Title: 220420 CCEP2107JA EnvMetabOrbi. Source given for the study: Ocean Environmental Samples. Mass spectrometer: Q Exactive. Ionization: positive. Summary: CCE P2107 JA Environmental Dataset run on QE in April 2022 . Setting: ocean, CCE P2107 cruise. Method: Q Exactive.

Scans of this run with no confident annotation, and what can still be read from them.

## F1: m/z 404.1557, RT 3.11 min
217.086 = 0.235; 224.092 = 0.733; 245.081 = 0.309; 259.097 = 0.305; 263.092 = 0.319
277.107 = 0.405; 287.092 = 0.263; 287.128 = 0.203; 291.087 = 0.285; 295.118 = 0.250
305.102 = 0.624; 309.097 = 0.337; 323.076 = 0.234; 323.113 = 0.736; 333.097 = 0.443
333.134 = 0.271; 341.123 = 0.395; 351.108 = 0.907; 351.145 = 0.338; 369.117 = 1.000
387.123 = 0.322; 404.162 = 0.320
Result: Ion formula C17H26NO10+; adduct and structure open. Confidence 1.00.
Peak assignments: 217.086 = C13H13O3+; 224.092 = C11H14NO4+; 245.081 = C14H13O4+; 259.097 = C15H15O4+; 263.092 = C14H15O5+; 277.107 = C15H17O5+; 287.092 = C16H15O5+; 291.087 = C15H15O6+; 295.118 = C15H19O6+; 305.102 = C16H17O6+ loss of CH9NO4; 309.097 = C15H17O7+ loss of C2H9NO3; 323.076 = C15H15O8+ loss of C2H11NO2; 323.113 = C16H19O7+ loss of CH7NO3; 333.097 = C17H17O7+ loss of H9NO3; 341.123 = C16H21O8+ loss of CH5NO2; 351.108 = C17H19O8+ loss of 2 H2O + NH3

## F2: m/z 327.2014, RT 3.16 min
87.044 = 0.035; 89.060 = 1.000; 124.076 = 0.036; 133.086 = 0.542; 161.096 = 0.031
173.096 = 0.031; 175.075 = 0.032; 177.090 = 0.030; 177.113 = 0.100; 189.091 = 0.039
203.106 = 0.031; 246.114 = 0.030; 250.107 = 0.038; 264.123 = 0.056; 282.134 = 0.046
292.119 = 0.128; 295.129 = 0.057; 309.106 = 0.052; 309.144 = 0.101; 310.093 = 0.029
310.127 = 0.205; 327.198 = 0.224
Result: [M+H]+ of C14H30O8; a weak lead is heptaethylene glycol, OCCOCCOCCOCCOCCOCCOCCO or something close to it. Confidence 0.68.
Candidates for C14H30O8 [M+H]+, with the chance of each: heptaethylene glycol, OCCOCCOCCOCCOCCOCCOCCO, p=0.13; something else, p=0.87
Peak assignments: 89.060 = C4H9O2+; 177.113 = C8H17O4+; 327.198 = C14H31O8+ precursor

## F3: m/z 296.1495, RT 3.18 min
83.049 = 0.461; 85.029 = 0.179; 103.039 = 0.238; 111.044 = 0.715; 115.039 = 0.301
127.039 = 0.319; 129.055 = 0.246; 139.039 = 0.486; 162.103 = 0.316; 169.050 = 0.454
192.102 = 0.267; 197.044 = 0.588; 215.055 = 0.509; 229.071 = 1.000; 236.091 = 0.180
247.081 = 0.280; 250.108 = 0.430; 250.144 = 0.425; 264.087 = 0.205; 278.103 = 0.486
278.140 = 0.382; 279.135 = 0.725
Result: Losses from the precursor: H2O to 278.140, CH2O2 to 250.144, C2H6O to 250.108. By mass alone: 169.050 C8H9O4+, 162.103 C9H12N3+, 139.039 C7H7O3+, 129.055 C6H9O3+, 127.039 C6H7O3+, 115.039 C5H7O3+, 111.044 C6H7O2+, 103.039 C4H7O3+, 85.029 C4H5O2+, 83.049 C5H7O+. No formula scored well. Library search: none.
